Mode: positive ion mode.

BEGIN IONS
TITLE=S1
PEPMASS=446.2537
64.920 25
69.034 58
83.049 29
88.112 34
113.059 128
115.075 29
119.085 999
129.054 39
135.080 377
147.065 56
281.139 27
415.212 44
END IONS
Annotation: C25H36NO6+; most likely C25H32O6 as [M+NH4]+. No structure assigned. Elutes at 1.2 min. Collision energy 30.
Possible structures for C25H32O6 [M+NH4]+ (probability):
Cc1ccc(C2OC(C(O)CO)C3OC(c4ccc(C)c(C)c4)OC(C)C3O2)cc1C, p=0.13
Cc1ccc(C2OC3COC(c4ccc(C(C)C)cc4)OC3C(C(O)CO)O2)cc1C, p=0.09
Cc1ccc(C2OCC3OC(c4ccc(C(C)C)cc4)OC(C(O)CO)C3O2)cc1C, p=0.05
not listed, p=0.73
Peaks:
m/z 69.034 C4H5O+
m/z 113.059 C6H9O2+
m/z 119.085 C9H11+
m/z 135.080 C9H11O+
m/z 147.065 C6H11O4+

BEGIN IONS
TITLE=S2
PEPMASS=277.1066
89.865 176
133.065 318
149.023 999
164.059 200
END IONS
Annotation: Composition C15H17O5+; not identified further. A better scan would help confirm this. Elutes at 1.2 min. Collision energy 30.
Peaks:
m/z 133.065 C9H9O+ loss of C6H8O4
m/z 149.023 C8H5O3+ loss of C7H12O2

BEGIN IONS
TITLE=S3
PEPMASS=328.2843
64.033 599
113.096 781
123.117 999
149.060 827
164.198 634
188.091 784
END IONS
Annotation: Best ion formula, uncertain: C19H38NO3+. Elutes at 1.2 min. Collision energy 30.

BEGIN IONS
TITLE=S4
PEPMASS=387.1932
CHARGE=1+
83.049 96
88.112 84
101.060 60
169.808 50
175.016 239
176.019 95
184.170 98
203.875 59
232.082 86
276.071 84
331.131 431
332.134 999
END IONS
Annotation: Fragments with one fitting formula: 101.060 C5H9O2+, 88.112 C5H14N+, 83.049 C5H7O+. Elutes at 1.2 min. Collision energy 30.

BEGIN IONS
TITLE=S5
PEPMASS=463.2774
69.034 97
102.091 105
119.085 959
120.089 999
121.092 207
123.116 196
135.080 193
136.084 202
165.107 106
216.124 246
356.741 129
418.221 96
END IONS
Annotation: Fragments with one fitting formula: 135.080 C9H11O+, 123.116 C9H15+, 119.085 C9H11+, 102.091 C5H12NO+. Elutes at 1.2 min. Collision energy 30.

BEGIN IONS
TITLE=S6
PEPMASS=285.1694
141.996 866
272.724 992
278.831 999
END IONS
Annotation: Best ion formula, uncertain: C15H25O5+. This ion alone may not settle the call. Some main peaks are unassigned, so the spectrum may be mixed. Elutes at 1.3 min. Collision energy 30.

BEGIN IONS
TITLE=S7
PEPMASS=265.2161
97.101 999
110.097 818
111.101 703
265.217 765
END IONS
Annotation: Composition C17H29O2+; not identified further. A better scan would help confirm this. Elutes at 1.3 min. Collision energy 30.

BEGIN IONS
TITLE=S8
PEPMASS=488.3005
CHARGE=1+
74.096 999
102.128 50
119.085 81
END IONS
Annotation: Best ion formula, uncertain: C28H42NO6+. A better scan would help confirm this. Elutes at 1.3 min. Collision energy 30.
Peaks:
m/z 74.096 C4H12N+
m/z 102.128 C6H16N+
m/z 119.085 C9H11+

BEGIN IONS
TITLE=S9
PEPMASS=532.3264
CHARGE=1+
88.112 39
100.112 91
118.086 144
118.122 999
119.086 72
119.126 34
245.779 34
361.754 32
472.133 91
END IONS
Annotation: Best ion formula, uncertain: C28H47NNaO7+. This ion alone may not settle the call. Elutes at 1.3 min. Collision energy 30.
Peaks:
m/z 100.112 C6H14N+
m/z 118.086 C5H12NO2+
m/z 118.122 C6H16NO+
m/z 119.086 C9H11+

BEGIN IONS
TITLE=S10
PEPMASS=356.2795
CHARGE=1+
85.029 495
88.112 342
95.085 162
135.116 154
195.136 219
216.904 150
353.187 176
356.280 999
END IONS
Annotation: Best ion formula, uncertain: C20H38NO4+. Elutes at 1.3 min. Collision energy 30.
Peaks:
m/z 85.029 C4H5O2+
m/z 88.112 C5H14N+
m/z 95.085 C7H11+
m/z 135.116 C10H15+
m/z 356.280 C20H38NO4+ (precursor)

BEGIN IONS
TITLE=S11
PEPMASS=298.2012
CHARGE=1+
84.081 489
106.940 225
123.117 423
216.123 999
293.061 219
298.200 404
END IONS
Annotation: Best ion formula, uncertain: C16H28NO4+. Elutes at 1.3 min. Collision energy 30.
Peaks:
m/z 84.081 C5H10N+
m/z 123.117 C9H15+ loss of C7H13NO4
m/z 216.123 C10H18NO4+ loss of C6H10
m/z 298.200 C16H28NO4+ (precursor)

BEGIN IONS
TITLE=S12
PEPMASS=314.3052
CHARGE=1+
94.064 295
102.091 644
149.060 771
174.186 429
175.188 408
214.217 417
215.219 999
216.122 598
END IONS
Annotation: Composition C19H40NO2+; not identified further. Elutes at 1.3 min. Collision energy 30.

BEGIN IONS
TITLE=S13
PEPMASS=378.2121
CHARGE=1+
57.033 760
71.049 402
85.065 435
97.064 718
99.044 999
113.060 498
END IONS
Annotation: C17H32NO8+; most likely C17H28O8 as [M+NH4]+. No structure assigned. Elutes at 1.3 min. Collision energy 30.
Possible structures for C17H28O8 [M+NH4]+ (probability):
C(OCC(COCC1CO1)(COCC1CO1)COCC1CO1)C1CO1, p=0.29
CCC(=O)OCC(COC(=O)CC)(COC(=O)CC)COC(=O)CC, p=0.05
not listed, p=0.66
Peaks:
m/z 57.033 C3H5O+
m/z 71.049 C4H7O+
m/z 85.065 C5H9O+
m/z 97.064 C6H9O+
m/z 99.044 C5H7O2+
m/z 113.060 C6H9O2+

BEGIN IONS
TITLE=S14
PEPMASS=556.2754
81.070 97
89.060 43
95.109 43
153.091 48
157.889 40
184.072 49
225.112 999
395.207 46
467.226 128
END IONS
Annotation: C27H42NO11+; most likely C27H38O11 as [M+NH4]+. No structure assigned. Elutes at 1.3 min. Collision energy 30.
Possible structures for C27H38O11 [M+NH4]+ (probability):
C=CC(=O)OCC(CC)(COCCC(=O)OCC(CC)(COC(=O)C=C)COC(=O)C=C)COC(=O)C=C, p=0.46
C=CC(=O)OCCC(=O)OCC(CC)(COCC(CC)(COC(=O)C=C)COC(=O)C=C)COC(=O)C=C (in silico), p=0.04
not listed, p=0.50
Peaks:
m/z 81.070 C6H9+
m/z 89.060 C4H9O2+
m/z 153.091 C9H13O2+
m/z 225.112 C12H17O4+
m/z 467.226 C24H35O9+ loss of C3H7NO2

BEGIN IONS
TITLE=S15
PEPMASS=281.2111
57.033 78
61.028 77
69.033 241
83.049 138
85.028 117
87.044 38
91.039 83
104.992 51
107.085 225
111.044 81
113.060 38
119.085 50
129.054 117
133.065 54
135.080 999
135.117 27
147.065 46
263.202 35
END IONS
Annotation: Best ion formula, uncertain: C17H29O3+. The spectrum may be mixed. Elutes at 1.3 min. Collision energy 30.
Possible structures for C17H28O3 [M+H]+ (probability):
Dihydropanaxacol, CCCCCCCC(O)C(O)CC#CC#CC(O)CC, p=0.12
not listed, p=0.88
Peaks:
m/z 57.033 C3H5O+
m/z 61.028 C2H5O2+
m/z 69.033 C4H5O+
m/z 83.049 C5H7O+ loss of C12H22O2
m/z 85.028 C4H5O2+ loss of C13H24O
m/z 91.039 C3H7O3+ loss of C14H22
m/z 107.085 C8H11+ loss of C9H18O3
m/z 111.044 C6H7O2+ loss of C11H22O
m/z 119.085 C9H11+ loss of C8H18O3
m/z 129.054 C6H9O3+ loss of C11H20
m/z 133.065 C9H9O+ loss of C8H20O2
m/z 135.080 C9H11O+ loss of C8H18O2

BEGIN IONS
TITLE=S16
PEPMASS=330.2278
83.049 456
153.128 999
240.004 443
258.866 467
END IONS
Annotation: Best ion formula, uncertain: C17H32NO5+. The spectrum may be mixed. Elutes at 1.3 min. Collision energy 30.
Peaks:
m/z 83.049 C5H7O+
m/z 153.128 C10H17O+ loss of C7H15NO4

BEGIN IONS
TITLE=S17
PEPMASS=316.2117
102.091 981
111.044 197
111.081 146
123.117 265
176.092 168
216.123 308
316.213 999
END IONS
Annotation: [M+H]+ of C16H29NO5; best candidate, uncertain: COC(=O)CCC(=O)OCCN1C(C)(C)CC(O)CC1(C)C. Elutes at 1.3 min. Collision energy 30.
Possible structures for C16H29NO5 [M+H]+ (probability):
COC(=O)CCC(=O)OCCN1C(C)(C)CC(O)CC1(C)C, p=0.59
C=C(CC(=O)OC)OOCCN1C(C)(C)CC(O)CC1(C)C, p=0.07
COC(=O)CCC(=O)OCCN1C(C)(C)CCC(O)C1(C)C, p=0.05
not listed, p=0.29
Peaks:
m/z 102.091 C5H12NO+
m/z 111.044 C6H7O2+
m/z 111.081 C7H11O+
m/z 123.117 C9H15+ loss of C7H15NO5
m/z 176.092 C7H14NO4+ loss of C9H16O
m/z 216.123 C10H18NO4+ loss of C6H12O
m/z 316.213 C16H30NO5+ (precursor)

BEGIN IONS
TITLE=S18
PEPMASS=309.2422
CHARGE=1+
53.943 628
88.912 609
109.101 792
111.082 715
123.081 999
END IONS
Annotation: Best ion formula, uncertain: C19H33O3+. Elutes at 1.3 min. Collision energy 30.

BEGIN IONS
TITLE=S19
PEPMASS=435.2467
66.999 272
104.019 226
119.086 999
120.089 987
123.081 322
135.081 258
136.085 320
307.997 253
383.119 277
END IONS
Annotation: Fragments with one fitting formula: 135.081 C9H11O+, 119.086 C9H11+. Elutes at 1.3 min. Collision energy 30.

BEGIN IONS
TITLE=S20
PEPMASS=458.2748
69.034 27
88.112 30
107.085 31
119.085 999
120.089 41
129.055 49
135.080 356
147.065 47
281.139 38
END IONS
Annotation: Ranked ion formulas (unconfirmed): C23H40NO8+ (73% of fragment height). If C23H40NO8+: peaks explained: 147.065 C6H11O4+, 135.080 C9H11O+, 129.055 C6H9O3+, 119.085 C9H11+. The spectrum may be mixed. Elutes at 1.3 min. Collision energy 30.

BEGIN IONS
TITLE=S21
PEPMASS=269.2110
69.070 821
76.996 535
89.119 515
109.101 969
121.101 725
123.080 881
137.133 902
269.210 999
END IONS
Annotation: Best ion formula, uncertain: C16H29O3+. The spectrum may be mixed. Elutes at 1.3 min. Collision energy 30.
Possible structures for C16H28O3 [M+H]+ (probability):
ethyl 2-(3,4,5,5-tetraethyl-2H-furan-2-yl)acetate, CCOC(=O)CC1OC(CC)(CC)C(CC)=C1CC, p=0.06
CC(C)C1CC(=O)C(C)(C2CCC(C)C2C(C)O)O1, p=0.05
CC(C)(C)OC(=O)COC1CC2CCC1(C)C2(C)C, p=0.05
CCCC=CCCC=C(C)C1OCCC(OC)C1O (in silico), p=0.03
not listed, p=0.81
Peaks:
m/z 69.070 C5H9+
m/z 109.101 C8H13+ loss of C8H16O3
m/z 121.101 C9H13+ loss of C7H16O3
m/z 123.080 C8H11O+ loss of C8H18O2
m/z 137.133 C10H17+ loss of C6H12O3
m/z 269.210 C16H29O3+ (precursor)

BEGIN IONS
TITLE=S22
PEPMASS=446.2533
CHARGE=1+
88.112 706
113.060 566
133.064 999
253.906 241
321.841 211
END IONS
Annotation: Composition C25H36NO6+; not identified further. A better scan would help confirm this. Elutes at 1.3 min. Collision energy 30.
Peaks:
m/z 113.060 C6H9O2+
m/z 133.064 C9H9O+

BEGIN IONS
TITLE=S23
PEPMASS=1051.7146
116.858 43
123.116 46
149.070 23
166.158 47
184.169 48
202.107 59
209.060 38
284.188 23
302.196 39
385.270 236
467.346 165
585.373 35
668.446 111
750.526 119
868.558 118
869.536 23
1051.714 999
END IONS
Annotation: Fragments with one fitting formula: 149.070 C8H9N2O+, 123.116 C9H15+. Elutes at 1.3 min. Collision energy 30.

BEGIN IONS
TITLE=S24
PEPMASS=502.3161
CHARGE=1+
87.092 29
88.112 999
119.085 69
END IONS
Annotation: Fragments with one fitting formula: 119.085 C9H11+, 88.112 C5H14N+. Elutes at 1.3 min. Collision energy 30.

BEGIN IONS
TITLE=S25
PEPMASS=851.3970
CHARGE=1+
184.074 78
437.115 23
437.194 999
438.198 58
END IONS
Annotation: Best ion formula, uncertain: C48H60NaO12+. Elutes at 1.3 min. Collision energy 30.
Peaks:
m/z 437.194 C24H30NaO6+

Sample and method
Source: Caenorhabditis elegans
Acquired on: Thermo Orbitrap ID-X Tribrid
Medium: NGM plates with OP50, 51 mM NaCl
Time: day 1 adult
Method: positive mode lipidomics, C18
Genotype: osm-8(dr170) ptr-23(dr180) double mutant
Material: whole worms (day 1 adults)
Sample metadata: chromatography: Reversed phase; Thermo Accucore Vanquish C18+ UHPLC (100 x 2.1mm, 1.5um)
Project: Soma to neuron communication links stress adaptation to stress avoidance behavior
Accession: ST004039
